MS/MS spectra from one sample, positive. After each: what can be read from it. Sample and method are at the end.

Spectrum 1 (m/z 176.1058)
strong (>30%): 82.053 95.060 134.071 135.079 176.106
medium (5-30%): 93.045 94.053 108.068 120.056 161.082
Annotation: By mass alone: 161.082 C8H9N4+, 134.071 C7H8N3+, 120.056 C6H6N3+. No confident formula. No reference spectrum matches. Retention time: 3 s.

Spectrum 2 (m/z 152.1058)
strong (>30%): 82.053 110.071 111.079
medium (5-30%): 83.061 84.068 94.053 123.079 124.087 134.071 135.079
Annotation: Neutral losses: NH3 to 135.079. By mass alone: 124.087 C6H10N3+, 110.071 C5H8N3+, 83.061 C4H7N2+. No confident formula. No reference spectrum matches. Retention time: 5 s.

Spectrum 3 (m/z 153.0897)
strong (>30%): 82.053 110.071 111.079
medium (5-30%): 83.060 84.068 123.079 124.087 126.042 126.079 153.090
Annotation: Neutral losses: CH2O to 123.079, C2H2O to 111.079. By mass alone: 110.071 C5H8N3+, 83.060 C4H7N2+. No confident formula. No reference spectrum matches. Retention time: 7 s.

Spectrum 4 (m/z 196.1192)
strong (>30%): 113.082 [C4H9N4+ (loss of C4H5NO)] 137.082 [C6H9N4+ (loss of C2H5NO)] 178.050 179.093 [C8H11N4O+ (loss of NH3)]
medium (5-30%): 95.060 [C5H7N2+ (loss of C3H7N3O)] 150.056 155.093 [C6H11N4O+ (loss of C2H3N)] 180.097 196.119 [precursor]
weak (<5%): 138.086
Annotation: Ion C8H14N5O+, likely [M+H]+ of C8H13N5O; structure open. (p = 0.75). Retention time: 9 s.

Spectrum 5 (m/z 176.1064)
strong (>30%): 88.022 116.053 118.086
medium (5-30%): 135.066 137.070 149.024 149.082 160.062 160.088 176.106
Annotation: The ion is C11H14NO+. Possibly formed in the source. Retention time: 29 s.

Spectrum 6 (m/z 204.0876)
strong (>30%): 87.044 [C4H7O2+ (loss of C4H7NO3)] 126.055 [C6H8NO2+ (loss of C2H6O3)] 138.055 [C7H8NO2+ (loss of CH6O3)]
medium (5-30%): 84.044 [C4H6NO+ (loss of C4H8O4)] 144.065 [C6H10NO3+ (loss of C2H4O2)] 147.055 149.024 204.087 [precursor]
weak (<5%): 96.044 [C5H6NO+ (loss of C3H8O4)] 168.066
Annotation: [M+H-H2O]+ of C8H15NO6; a weak lead is N-acetylglucosamine, CC(=O)NC1C(O)OC(CO)C(O)C1O or something close to it. (p = 0.66). Retention time: 29 s.
Possible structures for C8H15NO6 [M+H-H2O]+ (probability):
  0.43 N-acetylglucosamine, CC(=O)NC1C(O)OC(CO)C(O)C1O
  0.09 N-Acetyl-D-Mannosamine, CC(=O)NC(C=O)C(O)C(O)C(O)CO
  0.05 CC(=O)NC(O)C1OC(CO)C(O)C1O
  0.43 not listed

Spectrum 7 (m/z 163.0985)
strong (>30%): 163.098 [precursor]
medium (5-30%): 105.033 122.071 [C6H8N3+ (loss of C2H3N)] 123.066 [C5H7N4+ (loss of C3H4)] 136.062 137.082 [C6H9N4+ (loss of C2H2)]
weak (<5%): 125.113 136.087 [C7H10N3+ (loss of HCN)] 140.082 147.092
Annotation: The ion is C8H11N4+. A better scan would help confirm this. (p = 0.90). Retention time: 30 s.

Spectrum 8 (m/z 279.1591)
strong (>30%): 101.060 [C5H9O2+ (loss of C11H14O2)] 149.024 [C8H5O3+ (loss of C8H18O)]
weak (<5%): 79.103 85.101 87.044 89.988 96.873 107.070 150.027 263.290
Annotation: Likely Dibutyl phthalate, CCCCOC(=O)c1ccccc1C(=O)OCCCC or a close isomer (C16H22O4, [M+H]+). (p = 0.71). Retention time: 30 s.
Possible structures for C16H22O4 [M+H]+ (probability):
  0.71 Dibutyl phthalate, CCCCOC(=O)c1ccccc1C(=O)OCCCC
  0.29 not listed

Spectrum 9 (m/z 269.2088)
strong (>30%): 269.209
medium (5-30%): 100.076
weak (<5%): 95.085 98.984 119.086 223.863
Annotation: The ion is C14H30NaO3+. This ion alone may not settle the call. Retention time: 31 s.

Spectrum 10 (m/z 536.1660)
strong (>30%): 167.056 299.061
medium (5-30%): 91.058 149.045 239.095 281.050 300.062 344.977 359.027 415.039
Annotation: Likely siloxane background ion. (p = 0.95). Retention time: 32 s.

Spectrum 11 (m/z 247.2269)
strong (>30%): 85.101 [C6H13+ (loss of C8H18O3)] 89.060 107.070 [C4H11O3+ (loss of C10H20)]
medium (5-30%): 206.140 239.135
weak (<5%): 85.978 87.881
Annotation: [M+H]+ of C14H30O3; a weak lead is 2-(2-decoxyethoxy)ethanol, CCCCCCCCCCOCCOCCO or something close to it. Class: Organooxygen compounds. (p = 0.59). Retention time: 33 s.
Possible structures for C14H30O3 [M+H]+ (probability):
  0.59 2-(2-decoxyethoxy)ethanol, CCCCCCCCCCOCCOCCO
  0.05 2-[2-(8-methylnonoxy)ethoxy]ethanol, CC(C)CCCCCCCOCCOCCO
  0.36 not listed

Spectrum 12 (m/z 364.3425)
strong (>30%): 89.060 151.096 [C6H15O4+]
medium (5-30%): 85.101 [C6H13+] 133.086 347.316 [C20H43O4+ (loss of NH3)]
weak (<5%): 101.010 129.859 255.787 266.251
Annotation: [M+NH4]+ of C20H42O4; a weak lead is 2-[2-(2-tetradecoxyethoxy)ethoxy]ethanol, CCCCCCCCCCCCCCOCCOCCOCCO or something close to it. (p = 0.61). Retention time: 33 s.
Possible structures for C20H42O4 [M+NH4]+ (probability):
  0.61 2-[2-(2-tetradecoxyethoxy)ethoxy]ethanol, CCCCCCCCCCCCCCOCCOCCOCCO
  0.39 not listed

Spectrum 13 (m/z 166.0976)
strong (>30%): 124.087 [C6H10N3+ (loss of C2H2O)] 166.098 [precursor]
medium (5-30%): 120.081 125.071 [C6H9N2O+ (loss of C2H3N)] 125.082 125.090
weak (<5%): 83.060
Annotation: Ion C8H12N3O+, likely [M+H]+ of C8H11N3O; structure open. (p = 0.85). Retention time: 33 s.

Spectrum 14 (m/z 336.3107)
strong (>30%): 85.101 [C6H13+] 89.060 133.086 151.097 [C6H15O4+ (loss of C12H27N)] 291.252
medium (5-30%): 81.070 [C6H9+] 97.101 [C7H13+] 152.099 239.019 319.283 [C18H39O4+ (loss of NH3)]
Annotation: Likely Triethylene Glycol Monododecyl Ether, CCCCCCCCCCCCOCCOCCOCCO or a close isomer (C18H38O4, [M+NH4]+). Class: Organooxygen compounds. (p = 0.70). Retention time: 34 s.
Possible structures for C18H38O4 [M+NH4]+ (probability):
  0.70 Triethylene Glycol Monododecyl Ether, CCCCCCCCCCCCOCCOCCOCCO
  0.06 2-[2-[2-(10-methylundecoxy)ethoxy]ethoxy]ethanol, CC(C)CCCCCCCCCOCCOCCOCCO
  0.05 2-[2-[2-(3-methylundecoxy)ethoxy]ethoxy]ethanol, CCCCCCCCC(C)CCOCCOCCOCCO
  0.04 2-[2-[2-(9-methylundecoxy)ethoxy]ethoxy]ethanol, CCC(C)CCCCCCCCOCCOCCOCCO
  0.03 2-[2-[2-(5-methylundecoxy)ethoxy]ethoxy]ethanol, CCCCCCC(C)CCCCOCCOCCOCCO
  0.12 not listed

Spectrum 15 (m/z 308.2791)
strong (>30%): 85.101 [C6H13+] 89.060 151.097 [C6H15O4+ (loss of C10H23N)] 291.253 [C16H35O4+ (loss of NH3)]
medium (5-30%): 86.105 90.063 107.071 [C4H11O3+] 133.086 152.100 292.257
Annotation: [M+NH4]+ of C16H34O4; a weak lead is 2-[2-(2-decoxyethoxy)ethoxy]ethanol, CCCCCCCCCCOCCOCCOCCO or something close to it. Class: Organooxygen compounds. (p = 0.56). Retention time: 34 s.
Possible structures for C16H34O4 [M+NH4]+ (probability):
  0.56 2-[2-(2-decoxyethoxy)ethoxy]ethanol, CCCCCCCCCCOCCOCCOCCO
  0.11 2-[2-[2-(8-methylnonoxy)ethoxy]ethoxy]ethanol, CC(C)CCCCCCCOCCOCCOCCO
  0.33 not listed

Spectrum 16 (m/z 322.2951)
strong (>30%): 85.101 [C6H13+] 89.060 151.097 [C6H15O4+ (loss of C11H25N)] 305.268 [C17H37O4+ (loss of NH3)]
medium (5-30%): 107.070 [C4H11O3+] 133.086 152.100 199.170 306.273
weak (<5%): 86.105
Annotation: Ion C17H40NO4+, likely [M+NH4]+ of C17H36O4; structure open. (p = 0.79). Retention time: 34 s.
Possible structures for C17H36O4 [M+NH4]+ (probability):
  0.16 2-[2-(2-undecoxyethoxy)ethoxy]ethanol, CCCCCCCCCCCOCCOCCOCCO
  0.84 not listed

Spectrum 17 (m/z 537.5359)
strong (>30%): 281.296 [C18H37N2+] 282.279 [C18H36NO+] 283.261
medium (5-30%): 299.304 [C18H39N2O+] 537.534 [precursor]
weak (<5%): 89.060 255.231 300.307 301.058
Annotation: Ion C34H69N2O2+, likely [M+H]+ of C34H68N2O2; structure open. Class: Fatty Acyls. (p = 0.98). Retention time: 35 s.
Possible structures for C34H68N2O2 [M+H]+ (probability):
  0.47 N-[2-(hexadecanoylamino)ethyl]hexadecanamide, CCCCCCCCCCCCCCCC(=O)NCCNC(=O)CCCCCCCCCCCCCCC
  0.04 N-(2-aminoethyl)-N-hexadecanoylhexadecanamide, CCCCCCCCCCCCCCCC(=O)N(CCN)C(=O)CCCCCCCCCCCCCCC
  0.03 2-hexyl-N-[2-(2-hexyldecanoylamino)ethyl]decanamide, CCCCCCCCC(CCCCCC)C(=O)NCCNC(=O)C(CCCCCC)CCCCCCCC
  0.46 not listed

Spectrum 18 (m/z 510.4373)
strong (>30%): 89.060 255.232 [C16H31O2+]
medium (5-30%): 85.101 [C6H13+] 133.086 134.090 177.113 256.235 283.176 [C12H27O7+] 403.852 493.414
Annotation: [M+NH4]+ of C27H56O7; a weak lead is CCCCCCCCCCCCCCCOCCOCCOCCOCCOCCOCCO or something close to it. (p = 0.51). Retention time: 38 s.
Possible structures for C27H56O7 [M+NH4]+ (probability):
  0.51 CCCCCCCCCCCCCCCOCCOCCOCCOCCOCCOCCO
  0.49 not listed

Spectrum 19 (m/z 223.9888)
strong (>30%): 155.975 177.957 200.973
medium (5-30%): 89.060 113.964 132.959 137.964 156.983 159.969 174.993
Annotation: Likely inorganic or metal-containing ion. (p = 0.80). Retention time: 39 s.

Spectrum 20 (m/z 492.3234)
strong (>30%): 251.047 [C12H12O4P+] 307.109 [C16H20O4P+ (loss of C12H27N)] 363.173 [C20H28O4P+ (loss of C8H19N)] 364.175 419.236 [C24H36O4P+ (loss of C4H11N)]
medium (5-30%): 308.112 420.241 475.297 [C28H44O4P+ (loss of NH3)]
weak (<5%): 136.063 216.995
Annotation: [M+NH4]+ of C28H43O4P; best candidate, uncertain: bis(2,4-ditert-butylphenyl) hydrogen phosphate, CC(C)(C)c1ccc(OP(=O)(O)Oc2ccc(C(C)(C)C)cc2C(C)(C)C)c(C(C)(C)C)c1. (p = 0.64). Retention time: 42 s.
Possible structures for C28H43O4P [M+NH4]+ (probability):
  0.64 bis(2,4-ditert-butylphenyl) hydrogen phosphate, CC(C)(C)c1ccc(OP(=O)(O)Oc2ccc(C(C)(C)C)cc2C(C)(C)C)c(C(C)(C)C)c1
  0.04 bis(2,6-ditert-butylphenyl) hydrogen phosphate, CC(C)(C)c1cccc(C(C)(C)C)c1OP(=O)(O)Oc1c(C(C)(C)C)cccc1C(C)(C)C
  0.03 bis(3,5-ditert-butylphenyl) hydrogen phosphate, CC(C)(C)c1cc(OP(=O)(O)Oc2cc(C(C)(C)C)cc(C(C)(C)C)c2)cc(C(C)(C)C)c1
  0.29 not listed

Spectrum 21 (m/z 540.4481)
strong (>30%): 89.060 133.086
medium (5-30%): 85.101 [C6H13+] 177.112 327.203 511.190 523.419 [C28H59O8+ (loss of NH3)]
weak (<5%): 323.367 341.693 492.280
Annotation: [M+NH4]+ of C28H58O8; a weak lead is CCCCCCCCCCCCCCOCCOCCOCCOCCOCCOCCOCCO or something close to it. (p = 0.58). Retention time: 45 s.
Possible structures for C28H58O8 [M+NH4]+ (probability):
  0.58 CCCCCCCCCCCCCCOCCOCCOCCOCCOCCOCCOCCO
  0.42 not listed

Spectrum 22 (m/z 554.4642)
strong (>30%): 89.060 133.086 255.232 [C16H31O2+]
medium (5-30%): 85.101 [C6H13+] 177.113 256.235 537.432
weak (<5%): 117.091 [C6H13O2+] 499.413 540.123
Annotation: Best ion formula, uncertain: C29H64NO8+. (p = 0.56). Retention time: 46 s.
Possible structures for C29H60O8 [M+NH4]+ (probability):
  0.36 CCCCCCCCCCCCCCCOCCOCCOCCOCCOCCOCCOCCO
  0.64 not listed

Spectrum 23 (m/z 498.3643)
strong (>30%): 199.169 [C12H23O2+ (*CCOC(=O)CCCCCCCCC)]
medium (5-30%): 89.060 [C4H9O2+ (*CCOCCO)] 133.086 [C6H13O3+ (*CCOCCOCCO)] 200.173
weak (<5%): 85.101 251.128 259.913
Annotation: [M+NH4]+ of C24H48O9, probably CCCCCCCCCC(=O)OCCOCCOCCOCCOCCOCCOCCO. Class: Fatty Acyls. (p = 0.72). Retention time: 46 s.
Possible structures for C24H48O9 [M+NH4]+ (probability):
  0.72 CCCCCCCCCC(=O)OCCOCCOCCOCCOCCOCCOCCO
  0.28 not listed

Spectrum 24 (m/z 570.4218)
strong (>30%): 227.201 [C14H27O2+]
medium (5-30%): 89.060 [C4H9O2+] 133.086 [C6H13O3+] 228.204
Annotation: Likely CCCCCCCCCCCC(=O)OCCOCCOCCOCCOCCOCCOCCOCCO or a close isomer (C28H56O10, [M+NH4]+). (p = 0.76). Retention time: 46 s.
Possible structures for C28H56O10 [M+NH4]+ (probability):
  0.76 CCCCCCCCCCCC(=O)OCCOCCOCCOCCOCCOCCOCCOCCO
  0.24 not listed

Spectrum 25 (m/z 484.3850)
strong (>30%): 85.101 [C6H13+] 89.060 [C4H9O2+] 133.086 [C6H13O3+]
medium (5-30%): 83.086 [C6H11+] 141.164 [C10H21+] 177.112 [C8H17O4+] 273.243 327.201 [C14H31O8+ (loss of C10H23N)] 467.358 [C24H51O8+ (loss of NH3)] 468.362
Annotation: [M+NH4]+ of C24H50O8; a weak lead is CCCCCCCCCCOCCOCCOCCOCCOCCOCCOCCO or something close to it. Class: Organooxygen compounds. (p = 0.65). Retention time: 47 s.
Possible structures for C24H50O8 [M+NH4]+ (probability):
  0.65 CCCCCCCCCCOCCOCCOCCOCCOCCOCCOCCO
  0.35 not listed

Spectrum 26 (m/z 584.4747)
strong (>30%): 89.060 [C4H9O2+] 133.086 [C6H13O3+]
medium (5-30%): 85.102 [C6H13+] 177.111 [C8H17O4+] 221.139 [C10H21O5+] 236.073 289.195 371.055 493.239
Annotation: [M+NH4]+ of C30H62O9; a weak lead is CCCCCCCCCCCCCCOCCOCCOCCOCCOCCOCCOCCOCCO or something close to it. Class: Organooxygen compounds. (p = 0.58). Retention time: 49 s.
Possible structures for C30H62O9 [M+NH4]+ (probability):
  0.58 CCCCCCCCCCCCCCOCCOCCOCCOCCOCCOCCOCCOCCO
  0.42 not listed

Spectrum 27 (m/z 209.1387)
strong (>30%): 89.060 [C4H9O2+ (loss of C5H12O3)] 103.075 [C5H11O2+ (*CCOCCOC)]
medium (5-30%): 87.044 [C4H7O2+ (loss of C5H14O3)] 104.079 133.086 [C6H13O3+ (loss of C3H8O2)] 150.066 168.077 209.136 [precursor]
weak (<5%): 140.970
Annotation: [M+H]+ of C9H20O5, probably COCCOCCOCCOCCO. (p = 0.80). Retention time: 51 s.
Possible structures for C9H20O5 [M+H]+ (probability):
  0.80 COCCOCCOCCOCCO
  0.20 not listed

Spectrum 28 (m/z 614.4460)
strong (>30%): 227.201 [C14H27O2+]
medium (5-30%): 89.060 [C4H9O2+] 133.086 [C6H13O3+] 228.204
Annotation: [M+NH4]+ of C30H60O11; a weak lead is CCCCCCCCCCCC(=O)OCCOCCOCCOCCOCCOCCOCCOCCOCCO or something close to it. (p = 0.61). Retention time: 51 s.
Possible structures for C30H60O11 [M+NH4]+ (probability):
  0.61 CCCCCCCCCCCC(=O)OCCOCCOCCOCCOCCOCCOCCOCCOCCO
  0.39 not listed

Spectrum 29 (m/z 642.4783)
strong (>30%): 255.232 [C16H31O2+]
medium (5-30%): 89.060 [C4H9O2+] 133.086 [C6H13O3+] 256.235
Annotation: [M+NH4]+ of C32H64O11; a weak lead is CCCCCCCCCCCCCC(=O)OCCOCCOCCOCCOCCOCCOCCOCCOCCO or something close to it. (p = 0.68). Retention time: 51 s.
Possible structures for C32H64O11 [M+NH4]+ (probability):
  0.68 CCCCCCCCCCCCCC(=O)OCCOCCOCCOCCOCCOCCOCCOCCOCCO
  0.32 not listed

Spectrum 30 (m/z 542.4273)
strong (>30%): 89.060 [C4H9O2+] 133.086 [C6H13O3+] 199.169 [C12H23O2+]
medium (5-30%): 85.101 [C6H13+] 177.112 [C8H17O4+] 200.173 525.404
weak (<5%): 211.902 233.751 371.227 [C16H35O9+ (loss of C11H25N)]
Annotation: Ion C27H60NO9+, likely [M+NH4]+ of C27H56O9; structure open. (p = 0.78). Retention time: 52 s.
Possible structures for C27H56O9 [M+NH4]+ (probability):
  0.30 CCCCCCCCCCCOCCOCCOCCOCCOCCOCCOCCOCCO
  0.04 CCCCCCCCCCCCOCOCCOCCOCCOCCOCCOCCOCCO
  0.03 CCCCCCCCCOCCOCCOCCOCCOCCOCCOCCOCCOCC (in silico)
  0.63 not listed

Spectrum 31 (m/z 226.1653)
strong (>30%): 89.060 [C4H9O2+ (loss of C5H15NO3)] 103.075 [C5H11O2+ (*CCOCCOC)] 133.086 [C6H13O3+ (loss of C3H11NO2)] 209.139 [C9H21O5+ (loss of NH3)]
medium (5-30%): 100.112 147.102 [C7H15O3+ (*CCOCCOCCOC)] 210.142
weak (<5%): 104.079 161.970 165.113
Annotation: [M+NH4]+ of C9H20O5, probably COCCOCCOCCOCCO. Class: Organooxygen compounds. (p = 0.81). Retention time: 52 s.
Possible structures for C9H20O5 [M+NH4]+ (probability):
  0.81 COCCOCCOCCOCCO
  0.19 not listed

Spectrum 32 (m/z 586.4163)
strong (>30%): 199.169 [C12H23O2+ (*CCOC(=O)CCCCCCCCC)]
medium (5-30%): 89.060 [C4H9O2+ (*CCOCCO)] 133.086 [C6H13O3+ (*CCOCCOCCO)] 200.173
weak (<5%): 292.740 366.209 560.647
Annotation: [M+NH4]+ of C28H56O11, probably CCCCCCCCCC(=O)OCCOCCOCCOCCOCCOCCOCCOCCOCCO. (p = 0.72). Retention time: 56 s.
Possible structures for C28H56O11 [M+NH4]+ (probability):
  0.72 CCCCCCCCCC(=O)OCCOCCOCCOCCOCCOCCOCCOCCOCCO
  0.28 not listed

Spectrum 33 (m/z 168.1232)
strong (>30%): 89.060 [C4H9O2+ (loss of C2H9NO2)] 151.097 [C6H15O4+ (loss of NH3)]
medium (5-30%): 90.063 107.070 [C4H11O3+ (loss of C2H7NO)] 133.086 [C6H13O3+ (loss of H2O + NH3)] 152.100
Annotation: [M+NH4]+ of C6H14O4; best candidate, uncertain: Triethylene glycol, OCCOCCOCCO. (p = 0.52). Retention time: 58 s.
Possible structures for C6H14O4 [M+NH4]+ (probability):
  0.52 Triethylene glycol, OCCOCCOCCO
  0.48 not listed

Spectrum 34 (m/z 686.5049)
strong (>30%): 255.232 [C16H31O2+]
medium (5-30%): 89.060 [C4H9O2+] 133.086 [C6H13O3+] 256.237
weak (<5%): 177.113 288.270 420.170 496.603 512.338 622.192
Annotation: [M+NH4]+ of C34H68O12; a weak lead is CCCCCCCCCCCCCC(=O)OCCOCCOCCOCCOCCOCCOCCOCCOCCOCCO or something close to it. Class: Fatty Acyls. (p = 0.62). Retention time: 59 s.
Possible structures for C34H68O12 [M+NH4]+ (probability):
  0.62 CCCCCCCCCCCCCC(=O)OCCOCCOCCOCCOCCOCCOCCOCCOCCOCCO
  0.38 not listed

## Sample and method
Instrument: Q Exactive
Method: HILIC positive DDA Q Exactive
Run type: pooled QC
Data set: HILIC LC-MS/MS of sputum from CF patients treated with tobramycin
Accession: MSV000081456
